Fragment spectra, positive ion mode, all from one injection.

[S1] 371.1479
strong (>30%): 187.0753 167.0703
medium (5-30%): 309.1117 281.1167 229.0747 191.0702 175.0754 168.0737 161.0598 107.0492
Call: Ion formula probably C21H23O6+. Confidence 0.88. Elutes at 3.0 min.
Candidates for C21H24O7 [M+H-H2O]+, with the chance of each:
20% Simulanol, COc1cc(C2Oc3c(OC)cc(C=CCO)cc3C2CO)cc(OC)c1O
80% none of these
Fragment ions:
m/z 107.0492 C7H7O+
m/z 161.0598 C10H9O2+
m/z 167.0703 C9H11O3+
m/z 175.0754 C11H11O2+ loss of C10H12O4
m/z 187.0753 C12H11O2+ loss of C9H12O4
m/z 191.0702 C11H11O3+ loss of C10H12O3
m/z 281.1167 C18H17O3+ loss of C3H6O3
m/z 309.1117 C19H17O4+ loss of C2H6O2

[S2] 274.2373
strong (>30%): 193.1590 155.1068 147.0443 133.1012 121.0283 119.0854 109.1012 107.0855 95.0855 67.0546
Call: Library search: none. No confident formula. By mass alone: 67.0546 C5H7+. Elutes at 3.0 min.

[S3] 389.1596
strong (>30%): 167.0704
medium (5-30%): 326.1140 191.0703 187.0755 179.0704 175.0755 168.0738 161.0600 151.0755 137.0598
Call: C21H25O7+; most likely C21H24O7 as [M+H]+. No structure assigned. Confidence 0.82. Elutes at 3.0 min.
Candidates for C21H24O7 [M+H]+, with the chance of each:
18% Simulanol, COc1cc(C2Oc3c(OC)cc(C=CCO)cc3C2CO)cc(OC)c1O
5% Medioresil, COc1cc(C2OCC3C(c4cc(OC)c(O)c(OC)c4)OCC23)ccc1O
77% none of these
Fragment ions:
m/z 137.0598 C8H9O2+
m/z 151.0755 C9H11O2+
m/z 161.0600 C10H9O2+
m/z 167.0704 C9H11O3+
m/z 175.0755 C11H11O2+
m/z 179.0704 C10H11O3+
m/z 187.0755 C12H11O2+
m/z 191.0703 C11H11O3+ loss of C10H14O4

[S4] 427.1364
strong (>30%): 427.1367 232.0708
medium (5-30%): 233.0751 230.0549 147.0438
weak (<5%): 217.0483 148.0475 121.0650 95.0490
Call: Ion formula probably C21H24NaO8+. Confidence 0.65. Elutes at 3.0 min.
Candidates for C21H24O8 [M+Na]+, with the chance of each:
10% Nitidanin, COc1cc(C2Oc3cc(C=CCO)cc(OC)c3OC2CO)cc(OC)c1O
10% COc1cc(C(=O)C(CO)Oc2c(OC)cc(C=CCO)cc2OC)ccc1O
80% none of these
Fragment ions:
m/z 147.0438 C9H7O2+
m/z 230.0549 C11H11NaO4+•
m/z 232.0708 C11H13NaO4+•
m/z 427.1367 C21H24NaO8+ (precursor)

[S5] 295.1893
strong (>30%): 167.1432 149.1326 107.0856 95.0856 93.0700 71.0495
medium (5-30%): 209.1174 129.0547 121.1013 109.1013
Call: C17H27O4+; most likely C17H26O4 as [M+H]+. No structure assigned. Confidence 0.74. Elutes at 3.0 min.
Fragment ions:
m/z 71.0495 C4H7O+
m/z 93.0700 C7H9+
m/z 95.0856 C7H11+
m/z 107.0856 C8H11+ loss of C9H16O4
m/z 109.1013 C8H13+ loss of C9H14O4
m/z 121.1013 C9H13+ loss of C8H14O4
m/z 129.0547 C6H9O3+ loss of C11H18O
m/z 149.1326 C11H17+ loss of C6H10O4
m/z 167.1432 C11H19O+ loss of C6H8O3
m/z 209.1174 C12H17O3+ loss of C5H10O

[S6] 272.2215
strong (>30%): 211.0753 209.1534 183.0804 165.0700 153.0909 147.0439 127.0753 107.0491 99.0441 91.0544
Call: C15H30NO3+; most likely C15H26O3 as [M+NH4]+. No structure assigned. Confidence 0.85. Elutes at 3.0 min.
Fragment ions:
m/z 91.0544 C7H7+ loss of C8H23NO3
m/z 99.0441 C5H7O2+ loss of C10H23NO
m/z 107.0491 C7H7O+ loss of C8H23NO2
m/z 127.0753 C7H11O2+ loss of C8H19NO
m/z 209.1534 C13H21O2+ loss of C2H9NO

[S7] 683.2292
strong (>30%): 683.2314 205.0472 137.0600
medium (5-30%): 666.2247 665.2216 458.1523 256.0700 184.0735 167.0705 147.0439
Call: C33H40NaO14+; most likely C33H40O14 as [M+Na]+. No structure assigned. Class: Furanoid lignans. Confidence 0.89. Elutes at 3.1 min.
Fragment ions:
m/z 137.0600 C8H9O2+
m/z 147.0439 C9H7O2+
m/z 167.0705 C9H11O3+
m/z 184.0735 C9H12O4+•
m/z 205.0472 C9H10NaO4+
m/z 256.0700 C13H13NaO4+•
m/z 665.2216 C33H38NaO13+ loss of H2O
m/z 683.2314 C33H40NaO14+ (precursor)

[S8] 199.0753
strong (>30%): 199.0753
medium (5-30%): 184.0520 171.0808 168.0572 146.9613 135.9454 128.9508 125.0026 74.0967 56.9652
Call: Ion formula probably C13H11O2+. This ion alone may not settle the call. Elutes at 3.1 min.

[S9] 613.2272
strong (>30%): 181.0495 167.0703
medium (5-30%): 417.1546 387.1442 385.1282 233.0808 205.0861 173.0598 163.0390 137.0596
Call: Ion formula probably C32H37O12+. Class: Furanoid lignans. Confidence 0.82. Elutes at 3.1 min.
Fragment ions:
m/z 137.0596 C8H9O2+
m/z 163.0390 C9H7O3+
m/z 167.0703 C9H11O3+
m/z 173.0598 C11H9O2+
m/z 181.0495 C9H9O4+
m/z 205.0861 C12H13O3+
m/z 233.0808 C13H13O4+
m/z 385.1282 C21H21O7+
m/z 387.1442 C21H23O7+
m/z 417.1546 C22H25O8+ loss of C10H12O4

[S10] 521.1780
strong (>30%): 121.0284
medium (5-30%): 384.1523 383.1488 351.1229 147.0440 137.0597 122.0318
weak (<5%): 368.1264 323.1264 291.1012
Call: C29H29O9+; most likely C29H28O9 as [M+H]+. No structure assigned. Confidence 0.72. Elutes at 3.1 min.
Fragment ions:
m/z 121.0284 C7H5O2+
m/z 137.0597 C8H9O2+
m/z 147.0440 C9H7O2+
m/z 291.1012 C19H15O3+
m/z 323.1264 C20H19O4+ loss of C9H10O5
m/z 351.1229 C21H19O5+ loss of C8H10O4
m/z 383.1488 C22H23O6+ loss of C7H6O3

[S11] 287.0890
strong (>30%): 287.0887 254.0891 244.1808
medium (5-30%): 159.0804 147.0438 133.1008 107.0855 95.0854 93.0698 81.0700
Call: Ion formula probably C14H16NaO5+. Confidence 0.58. Elutes at 3.1 min.
Fragment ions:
m/z 81.0700 C6H9+
m/z 93.0698 C7H9+ loss of C7H7NaO5
m/z 95.0854 C7H11+ loss of C7H5NaO5
m/z 107.0855 C8H11+ loss of C6H5NaO5
m/z 133.1008 C10H13+ loss of C4H3NaO5
m/z 147.0438 C9H7O2+ loss of C5H9NaO3
m/z 159.0804 C11H11O+ loss of C3H5NaO4
m/z 287.0887 C14H16NaO5+ (precursor)

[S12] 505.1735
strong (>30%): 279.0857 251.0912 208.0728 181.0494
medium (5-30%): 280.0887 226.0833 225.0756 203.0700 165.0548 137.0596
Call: Ion formula probably C25H29O11+. Confidence 0.82. Elutes at 3.1 min.
Fragment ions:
m/z 137.0596 C8H9O2+
m/z 165.0548 C9H9O3+
m/z 181.0494 C9H9O4+
m/z 203.0700 C12H11O3+
m/z 208.0728 C11H12O4+•
m/z 225.0756 C11H13O5+
m/z 226.0833 C11H14O5+•
m/z 251.0912 C13H15O5+
m/z 279.0857 C14H15O6+

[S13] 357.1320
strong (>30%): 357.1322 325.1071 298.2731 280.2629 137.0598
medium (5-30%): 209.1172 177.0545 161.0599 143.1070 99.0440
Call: Ion formula probably C20H21O6+. This scan alone may not settle the call. Confidence 0.88. Elutes at 3.1 min.
Fragment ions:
m/z 99.0440 C5H7O2+
m/z 137.0598 C8H9O2+
m/z 143.1070 C8H15O2+
m/z 161.0599 C10H9O2+ loss of C10H12O4
m/z 177.0545 C10H9O3+ loss of C10H12O3
m/z 209.1172 C12H17O3+ loss of C8H4O3
m/z 325.1071 C19H17O5+ loss of CH4O
m/z 357.1322 C20H21O6+ (precursor)

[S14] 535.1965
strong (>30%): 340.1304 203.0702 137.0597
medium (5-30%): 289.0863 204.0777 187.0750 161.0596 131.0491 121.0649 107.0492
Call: C30H31O9+; most likely C30H30O9 as [M+H]+. No structure assigned. Confidence 0.74. Elutes at 3.2 min.
Candidates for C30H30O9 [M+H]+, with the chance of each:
8% COc1cc(C2Oc3c(OC)cc(C4Oc5c(OC)cc(C=CC=O)cc5C4CO)cc3C2CO)ccc1O
6% COc1cc(C=C(CO)Oc2ccc(C3Oc4c(OC)cc(C=CC=O)cc4C3CO)cc2OC)ccc1O (in silico)
3% COC(=O)C=Cc1ccc(OC(CO)C(Oc2ccc(C=CC(=O)OC)cc2)c2ccc(O)c(OC)c2)cc1
83% none of these
Fragment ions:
m/z 107.0492 C7H7O+
m/z 121.0649 C8H9O+
m/z 131.0491 C9H7O+
m/z 137.0597 C8H9O2+
m/z 161.0596 C10H9O2+
m/z 187.0750 C12H11O2+
m/z 203.0702 C12H11O3+
m/z 204.0777 C12H12O3+•
m/z 289.0863 C19H13O3+
m/z 340.1304 C20H20O5+•

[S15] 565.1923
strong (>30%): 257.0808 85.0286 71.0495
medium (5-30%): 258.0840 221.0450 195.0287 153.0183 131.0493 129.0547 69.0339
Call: [M+H]+ of C27H32O13; a weak lead is CC1OC(OCC2OC(Oc3cc(O)c4c(c3)OC(c3ccccc3)CC4=O)C(O)C(O)C2O)C(O)C(O)C1O or something close to it. Class: Flavonoids. Confidence 0.53. Elutes at 3.2 min.
Candidates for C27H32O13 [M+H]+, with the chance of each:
33% CC1OC(OCC2OC(Oc3cc(O)c4c(c3)OC(c3ccccc3)CC4=O)C(O)C(O)C2O)C(O)C(O)C1O
11% Pinocembrin 7-rhamnosylglucoside, CC1OC(OC2C(Oc3cc(O)c4c(c3)OC(c3ccccc3)CC4=O)OC(CO)C(O)C2O)C(O)C(O)C1O
56% none of these
Fragment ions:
m/z 69.0339 C4H5O+
m/z 71.0495 C4H7O+
m/z 85.0286 C4H5O2+
m/z 129.0547 C6H9O3+
m/z 131.0493 C9H7O+
m/z 153.0183 C7H5O4+
m/z 195.0287 C9H7O5+
m/z 221.0450 C11H9O5+
m/z 257.0808 C15H13O4+

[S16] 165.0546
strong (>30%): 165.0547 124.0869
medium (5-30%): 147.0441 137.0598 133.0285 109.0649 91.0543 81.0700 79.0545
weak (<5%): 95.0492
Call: Composition C9H9O3+; not identified further. May be an in-source fragment. Confidence 1.00. Elutes at 3.2 min.
Fragment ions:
m/z 79.0545 C6H7+ loss of C3H2O3
m/z 81.0700 C6H9+ loss of C3O3
m/z 91.0543 C7H7+ loss of C2H2O3
m/z 95.0492 C6H7O+ loss of C3H2O2
m/z 109.0649 C7H9O+ loss of C2O2
m/z 133.0285 C8H5O2+ loss of CH4O
m/z 137.0598 C8H9O2+ loss of CO
m/z 147.0441 C9H7O2+ loss of H2O
m/z 165.0547 C9H9O3+ (precursor)

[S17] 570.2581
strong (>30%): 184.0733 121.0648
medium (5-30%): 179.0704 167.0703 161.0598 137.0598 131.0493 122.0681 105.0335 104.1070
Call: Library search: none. No confident formula. By mass alone: 121.0648 C8H9O+, 104.1070 C5H14NO+. Possible markers: 104.1070 (choline). Elutes at 3.2 min.

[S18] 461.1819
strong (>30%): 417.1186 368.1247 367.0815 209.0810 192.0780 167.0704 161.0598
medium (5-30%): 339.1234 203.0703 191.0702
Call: C24H29O9+; most likely C24H28O9 as [M+H]+. No structure assigned. This scan alone may not settle the call. Confidence 0.76. Elutes at 3.2 min.
Fragment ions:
m/z 161.0598 C10H9O2+
m/z 167.0704 C9H11O3+
m/z 191.0702 C11H11O3+
m/z 192.0780 C11H12O3+•
m/z 203.0703 C12H11O3+
m/z 209.0810 C11H13O4+
m/z 339.1234 C20H19O5+ loss of C4H10O4
m/z 368.1247 C21H20O6+•
m/z 417.1186 C21H21O9+ loss of C3H8

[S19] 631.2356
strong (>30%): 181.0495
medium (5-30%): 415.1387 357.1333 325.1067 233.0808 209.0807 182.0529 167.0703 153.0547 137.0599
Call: [M+H]+ of C32H38O13; a weak lead is COc1cc(C(O)C(CO)Oc2c(OC)cc(C3OCC(C(=O)c4cc(OC)c(O)c(OC)c4)C3CO)cc2OC)ccc1O or something close to it. Class: Furanoid lignans. Confidence 0.50. Elutes at 3.2 min.
Candidates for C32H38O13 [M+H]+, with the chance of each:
25% COc1cc(C(O)C(CO)Oc2c(OC)cc(C3OCC(C(=O)c4cc(OC)c(O)c(OC)c4)C3CO)cc2OC)ccc1O
75% none of these
Fragment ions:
m/z 137.0599 C8H9O2+
m/z 153.0547 C8H9O3+
m/z 167.0703 C9H11O3+
m/z 181.0495 C9H9O4+
m/z 209.0807 C11H13O4+
m/z 233.0808 C13H13O4+
m/z 325.1067 C19H17O5+
m/z 357.1333 C20H21O6+
m/z 415.1387 C22H23O8+

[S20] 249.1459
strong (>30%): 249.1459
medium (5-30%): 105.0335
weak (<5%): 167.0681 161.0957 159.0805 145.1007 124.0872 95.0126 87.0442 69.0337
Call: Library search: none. Tentative formulas, best first: C13H22NaO3+ (83% of fragment height). By mass alone: 87.0442 C4H7O2+, 69.0337 C4H5O+. Elutes at 3.2 min.

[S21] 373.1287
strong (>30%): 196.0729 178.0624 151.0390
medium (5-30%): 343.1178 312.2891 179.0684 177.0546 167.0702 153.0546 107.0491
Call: C20H21O7+; most likely C20H20O7 as [M+H]+. No structure assigned. Confidence 0.89. Elutes at 3.2 min.
Candidates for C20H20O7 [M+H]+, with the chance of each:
18% COc1cc(C(=O)C(CO)Oc2ccc(C=CC=O)cc2OC)ccc1O (in silico)
82% none of these
Fragment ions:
m/z 107.0491 C7H7O+
m/z 151.0390 C8H7O3+
m/z 153.0546 C8H9O3+
m/z 167.0702 C9H11O3+
m/z 177.0546 C10H9O3+ loss of C10H12O4
m/z 178.0624 C10H10O3+•
m/z 196.0729 C10H12O4+•
m/z 343.1178 C19H19O6+ loss of CH2O

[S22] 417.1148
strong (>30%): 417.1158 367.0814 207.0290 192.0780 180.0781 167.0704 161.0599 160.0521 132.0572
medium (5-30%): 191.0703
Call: [M+H]+ of C21H20O9; a weak lead is Cleomiscosin C, COc1cc(C2Oc3c(OC)cc4ccc(=O)oc4c3OC2CO)cc(OC)c1O or something close to it. Class: Coumarinolignans. Confidence 0.52. Elutes at 3.2 min.
Candidates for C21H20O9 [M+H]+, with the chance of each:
23% Cleomiscosin C, COc1cc(C2Oc3c(OC)cc4ccc(=O)oc4c3OC2CO)cc(OC)c1O
10% Clemiscosin D, COc1cc(C2Oc3c(c(OC)cc4ccc(=O)oc34)OC2CO)cc(OC)c1O
4% Aleuritin, COc1cc(C2Oc3c(OC)cc4oc(=O)ccc4c3OC2CO)cc(OC)c1O
63% none of these
Fragment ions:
m/z 132.0572 C9H8O+•
m/z 160.0521 C10H8O2+•
m/z 161.0599 C10H9O2+
m/z 167.0704 C9H11O3+
m/z 180.0781 C10H12O3+•
m/z 191.0703 C11H11O3+
m/z 192.0780 C11H12O3+•
m/z 207.0290 C10H7O5+
m/z 367.0814 C20H15O7+ loss of CH6O2
m/z 417.1158 C21H21O9+ (precursor)

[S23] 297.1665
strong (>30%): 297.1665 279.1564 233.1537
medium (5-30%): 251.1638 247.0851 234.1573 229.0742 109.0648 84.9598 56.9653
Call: Ion formula probably C14H26NaO5+. This scan alone may not settle the call. Elutes at 3.2 min.

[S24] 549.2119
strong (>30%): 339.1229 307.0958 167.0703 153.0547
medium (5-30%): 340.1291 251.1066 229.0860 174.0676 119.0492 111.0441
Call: Ion formula probably C31H33O9+. Confidence 0.74. Elutes at 3.2 min.
Fragment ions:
m/z 111.0441 C6H7O2+
m/z 119.0492 C8H7O+
m/z 153.0547 C8H9O3+
m/z 167.0703 C9H11O3+
m/z 174.0676 C11H10O2+•
m/z 229.0860 C14H13O3+
m/z 251.1066 C17H15O2+
m/z 307.0958 C19H15O4+
m/z 339.1229 C20H19O5+
m/z 340.1291 C20H20O5+•

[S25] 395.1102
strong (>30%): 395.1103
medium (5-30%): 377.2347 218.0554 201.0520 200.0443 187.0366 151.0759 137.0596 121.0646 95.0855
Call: C20H20NaO7+; most likely C20H20O7 as [M+Na]+. No structure assigned. Confidence 0.84. Elutes at 3.2 min.
Fragment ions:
m/z 95.0855 C7H11+
m/z 121.0646 C8H9O+
m/z 137.0596 C8H9O2+
m/z 151.0759 C9H11O2+
m/z 187.0366 C9H8NaO3+
m/z 200.0443 C10H9NaO3+•
m/z 201.0520 C10H10NaO3+ loss of C10H10O4
m/z 218.0554 C10H11NaO4+•
m/z 395.1103 C20H20NaO7+ (precursor)

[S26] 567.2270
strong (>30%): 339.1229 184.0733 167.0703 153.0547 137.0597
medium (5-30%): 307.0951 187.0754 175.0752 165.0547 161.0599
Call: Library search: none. No confident formula. By mass alone: 153.0547 C8H9O3+. Elutes at 3.2 min.

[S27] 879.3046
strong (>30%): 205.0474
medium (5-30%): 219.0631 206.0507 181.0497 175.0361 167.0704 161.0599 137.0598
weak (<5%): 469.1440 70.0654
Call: Ion formula probably C43H52NaO18+. Confidence 0.66. Elutes at 3.2 min.
Fragment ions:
m/z 137.0598 C8H9O2+
m/z 161.0599 C10H9O2+
m/z 167.0704 C9H11O3+
m/z 175.0361 C8H8NaO3+
m/z 181.0497 C9H9O4+
m/z 205.0474 C9H10NaO4+
m/z 219.0631 C10H12NaO4+

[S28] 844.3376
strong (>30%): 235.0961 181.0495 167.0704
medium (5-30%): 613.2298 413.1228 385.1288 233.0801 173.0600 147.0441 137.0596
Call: C42H54NO17+; most likely C42H50O17 as [M+NH4]+. No structure assigned. This ion alone may not settle the call. Confidence 0.82. Elutes at 3.2 min.
Fragment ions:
m/z 137.0596 C8H9O2+
m/z 147.0441 C9H7O2+
m/z 167.0704 C9H11O3+
m/z 173.0600 C11H9O2+
m/z 181.0495 C9H9O4+
m/z 233.0801 C13H13O4+
m/z 235.0961 C13H15O4+
m/z 385.1288 C21H21O7+
m/z 413.1228 C22H21O8+
m/z 613.2298 C32H37O12+

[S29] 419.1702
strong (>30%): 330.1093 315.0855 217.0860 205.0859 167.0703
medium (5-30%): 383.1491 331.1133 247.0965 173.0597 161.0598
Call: Likely syringaresinol, COc1cc(C2OCC3C(c4cc(OC)c(O)c(OC)c4)OCC23)cc(OC)c1O or a close isomer (C22H26O8, [M+H]+). Confidence 0.78. Elutes at 3.3 min.
Candidates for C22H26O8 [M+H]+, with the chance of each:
33% syringaresinol, COc1cc(C2OCC3C(c4cc(OC)c(O)c(OC)c4)OCC23)cc(OC)c1O
67% none of these
Fragment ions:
m/z 161.0598 C10H9O2+
m/z 167.0703 C9H11O3+
m/z 173.0597 C11H9O2+
m/z 205.0859 C12H13O3+
m/z 217.0860 C13H13O3+
m/z 247.0965 C14H15O4+ loss of C8H12O4
m/z 315.0855 C17H15O6+ loss of C5H12O2
m/z 330.1093 C18H18O6+•
m/z 383.1491 C22H23O6+ loss of 2 H2O

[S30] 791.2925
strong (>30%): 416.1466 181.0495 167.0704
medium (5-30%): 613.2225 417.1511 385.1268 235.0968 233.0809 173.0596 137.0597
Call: Ion formula probably C42H47O15+. Confidence 0.74. Elutes at 3.3 min.
Fragment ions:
m/z 137.0597 C8H9O2+
m/z 167.0704 C9H11O3+
m/z 173.0596 C11H9O2+
m/z 181.0495 C9H9O4+
m/z 233.0809 C13H13O4+
m/z 235.0968 C13H15O4+
m/z 385.1268 C21H21O7+
m/z 416.1466 C22H24O8+•
m/z 613.2225 C39H33O7+ loss of C3H14O8

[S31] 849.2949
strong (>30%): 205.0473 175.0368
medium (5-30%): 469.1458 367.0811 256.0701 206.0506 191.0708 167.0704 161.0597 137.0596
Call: C42H50NaO17+; most likely C42H50O17 as [M+Na]+. No structure assigned. Confidence 0.85. Elutes at 3.3 min.
Fragment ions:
m/z 137.0596 C8H9O2+
m/z 161.0597 C10H9O2+
m/z 167.0704 C9H11O3+
m/z 175.0368 C8H8NaO3+
m/z 191.0708 C11H11O3+
m/z 205.0473 C9H10NaO4+
m/z 367.0811 C20H15O7+
m/z 469.1458 C23H26NaO9+

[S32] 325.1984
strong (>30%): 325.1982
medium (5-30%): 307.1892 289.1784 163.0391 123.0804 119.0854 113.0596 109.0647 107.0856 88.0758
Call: Tentatively the lipid FA 16:1;O3 (C16H30O5, [M+Na]+). This ion alone may not settle the call. Confidence 0.59. Elutes at 3.3 min.
Fragment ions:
m/z 107.0856 C8H11+
m/z 109.0647 C7H9O+
m/z 113.0596 C6H9O2+
m/z 119.0854 C9H11+
m/z 123.0804 C8H11O+
m/z 307.1892 C16H28NaO4+ loss of H2O
m/z 325.1982 C16H30NaO5+ (precursor)

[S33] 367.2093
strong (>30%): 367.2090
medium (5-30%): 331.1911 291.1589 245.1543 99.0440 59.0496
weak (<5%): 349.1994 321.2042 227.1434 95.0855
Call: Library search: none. No confident formula. Losses from the precursor: H2O to 349.1994, CH2O2 to 321.2042. By mass alone: 95.0855 C7H11+, 59.0496 C3H7O+. Elutes at 3.3 min.

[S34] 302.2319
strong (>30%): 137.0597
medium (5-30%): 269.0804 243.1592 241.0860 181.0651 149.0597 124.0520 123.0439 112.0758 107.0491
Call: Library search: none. Tentative formulas, best first: C16H32NO4+ (76% of fragment height). Losses from the precursor: C3H9N to 243.1592. By mass alone: 112.0758 C6H10NO+. Elutes at 3.3 min.

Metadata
Organism: Mus musculus
Acquired on: Q Exactive
Study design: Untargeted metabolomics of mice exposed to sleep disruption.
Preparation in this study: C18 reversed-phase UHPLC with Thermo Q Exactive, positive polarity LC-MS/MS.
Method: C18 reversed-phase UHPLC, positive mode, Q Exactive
Treatment: sleep disruption (group not specified)
Strain: C57BL/6N
Study: ONR MouseStudy
Keywords: Sleep disruption
Repository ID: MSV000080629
